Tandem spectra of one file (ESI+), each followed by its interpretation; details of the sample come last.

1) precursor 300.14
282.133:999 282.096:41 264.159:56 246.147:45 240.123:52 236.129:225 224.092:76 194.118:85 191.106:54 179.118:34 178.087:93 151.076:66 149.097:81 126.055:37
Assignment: By mass alone: 149.097 C10H13O+. Eluted at 118 s.

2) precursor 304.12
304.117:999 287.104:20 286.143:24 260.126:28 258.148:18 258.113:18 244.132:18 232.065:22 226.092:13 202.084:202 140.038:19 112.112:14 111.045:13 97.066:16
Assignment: By mass alone: 112.112 C7H14N+, 111.045 C6H7O2+. Eluted at 120 s.

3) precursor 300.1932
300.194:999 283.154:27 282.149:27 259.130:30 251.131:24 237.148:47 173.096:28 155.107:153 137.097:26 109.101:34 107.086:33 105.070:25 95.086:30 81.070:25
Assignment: By mass alone: 155.107 C9H15O2+, 109.101 C8H13+, 107.086 C8H11+, 105.070 C8H9+, 95.086 C7H11+, 81.070 C6H9+. Eluted at 481 s.

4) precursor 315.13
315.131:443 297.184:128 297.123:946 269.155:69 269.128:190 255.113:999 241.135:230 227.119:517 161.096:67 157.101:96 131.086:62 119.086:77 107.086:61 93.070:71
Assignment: By mass alone: 131.086 C10H11+, 107.086 C8H11+, 93.070 C7H9+. Eluted at 446 s.

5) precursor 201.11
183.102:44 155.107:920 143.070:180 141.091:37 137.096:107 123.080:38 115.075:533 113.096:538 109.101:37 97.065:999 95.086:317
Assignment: By mass alone: 143.070 C7H11O3+. Eluted at 262 s.

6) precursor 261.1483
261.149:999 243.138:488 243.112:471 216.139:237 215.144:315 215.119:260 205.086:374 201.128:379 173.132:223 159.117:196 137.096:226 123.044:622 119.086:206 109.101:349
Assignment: By mass alone: 173.132 C13H17+, 159.117 C12H15+, 137.096 C9H13O+, 123.044 C7H7O2+, 119.086 C9H11+, 109.101 C8H13+. Eluted at 406 s.

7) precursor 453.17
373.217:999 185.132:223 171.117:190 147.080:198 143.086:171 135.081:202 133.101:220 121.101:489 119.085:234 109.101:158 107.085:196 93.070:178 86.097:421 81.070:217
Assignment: By mass alone: 171.117 C13H15+, 143.086 C11H11+, 135.081 C9H11O+, 119.085 C9H11+, 109.101 C8H13+, 107.085 C8H11+, 93.070 C7H9+, 86.097 C5H12N+, 81.070 C6H9+. Commonly read as 86.097 (leucine or isoleucine immonium), though other structures fit. Eluted at 555 s.

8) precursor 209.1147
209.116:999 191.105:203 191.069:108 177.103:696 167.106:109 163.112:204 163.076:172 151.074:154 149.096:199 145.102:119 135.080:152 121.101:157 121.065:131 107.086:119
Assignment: By mass alone: 135.080 C9H11O+. Eluted at 272 s.

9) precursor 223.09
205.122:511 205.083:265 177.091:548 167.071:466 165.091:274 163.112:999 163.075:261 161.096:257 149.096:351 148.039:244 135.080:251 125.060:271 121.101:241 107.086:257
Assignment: By mass alone: 163.112 C11H15O+, 149.096 C10H13O+, 135.080 C9H11O+, 107.086 C8H11+. Eluted at 264 s.

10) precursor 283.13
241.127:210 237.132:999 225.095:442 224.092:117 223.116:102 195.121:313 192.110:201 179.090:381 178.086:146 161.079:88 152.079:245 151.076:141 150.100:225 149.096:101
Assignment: By mass alone: 151.076 C9H11O2+, 149.096 C10H13O+. Eluted at 119 s.

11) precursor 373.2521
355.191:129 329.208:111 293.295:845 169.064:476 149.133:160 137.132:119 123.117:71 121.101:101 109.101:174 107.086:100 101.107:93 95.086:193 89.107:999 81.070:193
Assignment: By mass alone: 149.133 C11H17+, 137.132 C10H17+, 123.117 C9H15+, 109.101 C8H13+, 107.086 C8H11+, 101.107 C5H13N2+, 95.086 C7H11+, 89.107 C4H13N2+, 81.070 C6H9+. Eluted at 499 s.

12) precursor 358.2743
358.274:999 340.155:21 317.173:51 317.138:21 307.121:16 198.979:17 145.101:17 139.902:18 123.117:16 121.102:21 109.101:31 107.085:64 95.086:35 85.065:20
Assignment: By mass alone: 123.117 C9H15+, 109.101 C8H13+, 107.085 C8H11+, 95.086 C7H11+, 85.065 C5H9O+. Eluted at 499 s.

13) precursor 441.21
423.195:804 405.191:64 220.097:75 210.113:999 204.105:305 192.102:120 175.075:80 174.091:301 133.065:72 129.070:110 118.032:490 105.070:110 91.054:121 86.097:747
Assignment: By mass alone: 129.070 C10H9+, 105.070 C8H9+, 91.054 C7H7+, 86.097 C5H12N+. Commonly read as 86.097 (leucine or isoleucine immonium), though other structures fit. Eluted at 410 s.

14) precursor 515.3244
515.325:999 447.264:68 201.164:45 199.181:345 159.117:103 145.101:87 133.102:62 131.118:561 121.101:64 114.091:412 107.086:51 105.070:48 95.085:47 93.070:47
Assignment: By mass alone: 159.117 C12H15+, 131.118 C6H15N2O+, 114.091 C6H12NO+, 107.086 C8H11+, 105.070 C8H9+, 95.085 C7H11+, 93.070 C7H9+. Eluted at 354 s.

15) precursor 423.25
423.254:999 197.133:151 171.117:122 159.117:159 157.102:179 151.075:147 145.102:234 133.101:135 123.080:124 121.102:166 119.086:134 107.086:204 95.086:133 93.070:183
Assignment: By mass alone: 171.117 C13H15+, 159.117 C12H15+, 123.080 C8H11O+, 119.086 C9H11+, 107.086 C8H11+, 95.086 C7H11+, 93.070 C7H9+. Eluted at 488 s.

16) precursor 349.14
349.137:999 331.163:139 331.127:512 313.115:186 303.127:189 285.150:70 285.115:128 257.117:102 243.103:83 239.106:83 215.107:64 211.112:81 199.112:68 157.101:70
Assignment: No confident match or formula. Eluted at 224 s.

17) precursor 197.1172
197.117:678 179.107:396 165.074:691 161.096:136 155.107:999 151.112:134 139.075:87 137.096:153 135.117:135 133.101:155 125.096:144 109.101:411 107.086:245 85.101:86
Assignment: By mass alone: 155.107 C9H15O2+, 151.112 C10H15O+, 137.096 C9H13O+, 135.117 C10H15+, 125.096 C8H13O+, 109.101 C8H13+, 107.086 C8H11+, 85.101 C6H13+. Eluted at 317 s.

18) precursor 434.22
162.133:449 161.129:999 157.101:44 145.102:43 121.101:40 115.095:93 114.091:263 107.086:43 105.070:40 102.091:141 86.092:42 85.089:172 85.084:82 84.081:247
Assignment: By mass alone: 161.129 C7H17N2O2+, 114.091 C6H12NO+, 102.091 C5H12NO+, 84.081 C5H10N+. Commonly read as 84.081 (lysine or pipecolate immonium), though other structures fit. Eluted at 559 s.

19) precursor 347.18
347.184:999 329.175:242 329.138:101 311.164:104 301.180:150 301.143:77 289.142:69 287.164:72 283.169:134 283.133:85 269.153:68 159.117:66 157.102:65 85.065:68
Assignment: Likely calcium adduct ion: CaC15H33NO3S+. (p = 0.51). Eluted at 410 s.

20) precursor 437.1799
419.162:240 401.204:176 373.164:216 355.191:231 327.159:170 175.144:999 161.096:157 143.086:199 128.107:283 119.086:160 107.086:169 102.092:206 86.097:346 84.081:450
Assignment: By mass alone: 143.086 C11H11+, 128.107 C7H14NO+, 119.086 C9H11+, 107.086 C8H11+, 102.092 C5H12NO+, 86.097 C5H12N+, 84.081 C5H10N+. Commonly read as 86.097 (leucine or isoleucine immonium), 84.081 (lysine or pipecolate immonium), though other structures fit. Eluted at 390 s.

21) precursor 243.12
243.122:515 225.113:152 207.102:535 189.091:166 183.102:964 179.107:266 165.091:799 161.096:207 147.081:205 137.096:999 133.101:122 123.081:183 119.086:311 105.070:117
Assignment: By mass alone: 119.086 C9H11+, 105.070 C8H9+. Eluted at 208 s.

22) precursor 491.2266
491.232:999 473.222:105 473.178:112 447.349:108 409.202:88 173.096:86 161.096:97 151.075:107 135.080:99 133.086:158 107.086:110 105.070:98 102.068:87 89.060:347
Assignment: By mass alone: 135.080 C9H11O+, 107.086 C8H11+, 105.070 C8H9+, 89.060 C4H9O2+. Commonly read as 89.060 (polyethylene glycol unit), though other structures fit. Eluted at 370 s.

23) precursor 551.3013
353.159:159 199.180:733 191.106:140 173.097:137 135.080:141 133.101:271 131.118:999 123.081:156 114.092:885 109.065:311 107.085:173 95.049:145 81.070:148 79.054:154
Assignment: By mass alone: 135.080 C9H11O+, 131.118 C6H15N2O+, 123.081 C8H11O+, 114.092 C6H12NO+, 109.065 C7H9O+, 107.085 C8H11+, 95.049 C6H7O+, 81.070 C6H9+, 79.054 C6H7+. Eluted at 409 s.

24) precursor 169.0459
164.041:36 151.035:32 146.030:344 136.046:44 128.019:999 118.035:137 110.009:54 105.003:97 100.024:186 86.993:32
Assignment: Likely magnesium adduct ion: MgC5H9N2O3+. (p = 0.93). Eluted at 34 s.

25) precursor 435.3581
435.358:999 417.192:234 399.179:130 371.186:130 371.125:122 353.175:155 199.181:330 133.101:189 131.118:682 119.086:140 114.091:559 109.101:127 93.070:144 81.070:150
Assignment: By mass alone: 131.118 C6H15N2O+, 119.086 C9H11+, 114.091 C6H12NO+, 109.101 C8H13+, 93.070 C7H9+, 81.070 C6H9+. Eluted at 397 s.

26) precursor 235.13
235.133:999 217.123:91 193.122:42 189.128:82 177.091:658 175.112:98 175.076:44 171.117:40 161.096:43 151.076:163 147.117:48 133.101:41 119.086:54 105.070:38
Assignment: No annotation. Eluted at 428 s.

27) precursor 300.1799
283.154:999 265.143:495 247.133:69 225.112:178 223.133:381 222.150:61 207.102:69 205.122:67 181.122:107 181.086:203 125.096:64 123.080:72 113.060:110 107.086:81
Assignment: By mass alone: 125.096 C8H13O+, 123.080 C8H11O+, 113.060 C6H9O2+, 107.086 C8H11+. Eluted at 408 s.

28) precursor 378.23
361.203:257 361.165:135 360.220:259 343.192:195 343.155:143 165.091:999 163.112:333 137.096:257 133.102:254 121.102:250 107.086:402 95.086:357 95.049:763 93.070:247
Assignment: By mass alone: 163.112 C11H15O+, 137.096 C9H13O+, 107.086 C8H11+, 95.086 C7H11+, 95.049 C6H7O+, 93.070 C7H9+. Eluted at 489 s.

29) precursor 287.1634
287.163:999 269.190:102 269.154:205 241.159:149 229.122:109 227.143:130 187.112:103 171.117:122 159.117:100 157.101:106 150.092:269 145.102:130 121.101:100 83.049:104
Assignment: By mass alone: 171.117 C13H15+, 159.117 C12H15+, 150.092 C9H12NO+, 83.049 C5H7O+. Eluted at 558 s.

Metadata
Source given for the study: environmental samples
Instrument: Q Exactive
Run details: extract: PPL solid-phase extraction, methanol elution; material: seawater dissolved organic matter; latitude and longitude as deposited: 34.85 N, 121.53 W; method: C18 reverse phase, positive ESI, Q Exactive
Title: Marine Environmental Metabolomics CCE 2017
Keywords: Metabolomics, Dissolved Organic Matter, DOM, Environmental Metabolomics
